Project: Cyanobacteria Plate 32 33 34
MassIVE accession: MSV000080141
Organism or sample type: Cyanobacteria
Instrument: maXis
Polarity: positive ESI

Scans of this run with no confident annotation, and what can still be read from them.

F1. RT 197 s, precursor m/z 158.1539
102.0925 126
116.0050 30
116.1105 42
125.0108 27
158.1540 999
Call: Composition C9H20NO+; not identified further. A better scan would help confirm this.

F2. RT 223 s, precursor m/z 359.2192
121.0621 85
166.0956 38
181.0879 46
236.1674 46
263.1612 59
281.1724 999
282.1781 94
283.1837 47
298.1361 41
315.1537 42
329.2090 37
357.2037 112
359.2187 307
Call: Neutral losses: C6H6 to 281.1724. Ranked ion formulas (unconfirmed): C20H32NaO4+ (71% of fragment height). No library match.

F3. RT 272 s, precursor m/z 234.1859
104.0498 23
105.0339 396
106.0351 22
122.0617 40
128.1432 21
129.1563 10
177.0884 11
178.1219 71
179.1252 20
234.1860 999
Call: [M+H]+ of C15H23NO; best candidate, uncertain: N,N-dibutylbenzamide, CCCCN(CCCC)C(=O)c1ccccc1. Likely class: Benzene and substituted derivatives.
Peak formulas, by exact mass: 234.1860: C15H24NO+ precursor; 178.1219: C11H16NO+ (loss of C4H8); 128.1432: C8H18N+; 105.0339: C7H5O+; 104.0498: C7H6N+
Possible structures for C15H23NO [M+H]+ (probability): 0.51 N,N-dibutylbenzamide, CCCCN(CCCC)C(=O)c1ccccc1; 0.49 not listed

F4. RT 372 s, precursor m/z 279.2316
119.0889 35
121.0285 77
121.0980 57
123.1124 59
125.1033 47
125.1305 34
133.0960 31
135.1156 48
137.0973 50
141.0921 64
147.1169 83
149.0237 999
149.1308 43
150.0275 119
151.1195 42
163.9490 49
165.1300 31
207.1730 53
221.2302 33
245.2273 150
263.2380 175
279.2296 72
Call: Best ion formula, uncertain: C18H31O2+. A better scan would help confirm this. Much of the strong signal is not assigned to this ion.

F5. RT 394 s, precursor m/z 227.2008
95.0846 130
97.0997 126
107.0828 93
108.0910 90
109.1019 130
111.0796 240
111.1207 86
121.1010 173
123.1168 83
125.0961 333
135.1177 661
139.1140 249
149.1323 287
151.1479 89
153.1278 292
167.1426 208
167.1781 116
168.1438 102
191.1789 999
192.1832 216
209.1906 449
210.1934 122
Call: Tentatively delta-Tetradecalactone, CCCCCCCCCC1CCCC(=O)O1 or a related isomer (C14H26O2, [M+H]+).
Peak formulas, by exact mass: 209.1906: C14H25O+ (loss of H2O); 191.1789: C14H23+ (loss of 2 H2O); 167.1426: C11H19O+ (loss of C3H8O); 153.1278: C10H17O+ (loss of C4H10O); 151.1479: C11H19+ (loss of C3H8O2); 149.1323: C11H17+ (loss of C3H10O2); 125.0961: C8H13O+; 123.1168: C9H15+; 121.1010: C9H13+; 111.0796: C7H11O+; 109.1019: C8H13+; 95.0846: C7H11+
Possible structures for C14H26O2 [M+H]+ (probability): 0.36 delta-Tetradecalactone, CCCCCCCCCC1CCCC(=O)O1; 0.07 gamma-Tetradecalactone, CCCCCCCCCCC1CCC(=O)O1; 0.04 8-heptyloxocan-2-one, CCCCCCCC1CCCCCC(=O)O1; 0.53 not listed

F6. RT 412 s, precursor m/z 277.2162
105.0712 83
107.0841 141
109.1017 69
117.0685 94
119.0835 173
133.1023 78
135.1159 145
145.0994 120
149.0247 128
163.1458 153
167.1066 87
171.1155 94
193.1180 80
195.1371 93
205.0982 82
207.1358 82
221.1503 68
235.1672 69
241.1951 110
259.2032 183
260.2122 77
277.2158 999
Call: Composition C18H29O2+; not identified further. A better scan would help confirm this.

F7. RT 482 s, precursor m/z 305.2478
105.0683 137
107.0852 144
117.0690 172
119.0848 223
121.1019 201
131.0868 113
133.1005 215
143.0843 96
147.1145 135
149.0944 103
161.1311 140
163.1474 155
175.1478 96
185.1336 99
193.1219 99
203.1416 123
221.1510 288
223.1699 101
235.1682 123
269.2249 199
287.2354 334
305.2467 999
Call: Tentatively the lipid FA 20:4 (C20H32O2, [M+H]+).
Peak formulas, by exact mass: 305.2467: C20H33O2+ precursor; 287.2354: C20H31O+ (loss of H2O); 269.2249: C20H29+ (loss of 2 H2O); 235.1682: C15H23O2+ (loss of C5H10); 223.1699: C14H23O2+ (loss of C6H10); 203.1416: C14H19O+; 193.1219: C12H17O2+; 175.1478: C13H19+; 163.1474: C12H19+; 133.1005: C10H13+; 121.1019: C9H13+; 119.0848: C9H11+; 117.0690: C9H9+; 107.0852: C8H11+

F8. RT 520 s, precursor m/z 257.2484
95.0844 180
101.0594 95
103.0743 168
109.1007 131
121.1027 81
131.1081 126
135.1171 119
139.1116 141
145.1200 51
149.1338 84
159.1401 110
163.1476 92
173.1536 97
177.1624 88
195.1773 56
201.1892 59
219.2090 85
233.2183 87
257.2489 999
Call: Ion C16H33O2+, likely [M+H]+ of C16H32O2; structure open. Likely class: Fatty Acyls.
Peak formulas, by exact mass: 257.2489: C16H33O2+ precursor; 173.1536: C10H21O2+ (loss of C6H12); 139.1116: C9H15O+; 135.1171: C10H15+; 109.1007: C8H13+; 103.0743: C5H11O2+; 101.0594: C5H9O2+; 95.0844: C7H11+
Possible structures for C16H32O2 [M+H]+ (probability): 0.13 Methyl pentadecanoate, CCCCCCCCCCCCCCC(=O)OC; 0.08 Tetradecyl acetate, CCCCCCCCCCCCCCOC(C)=O; 0.79 not listed
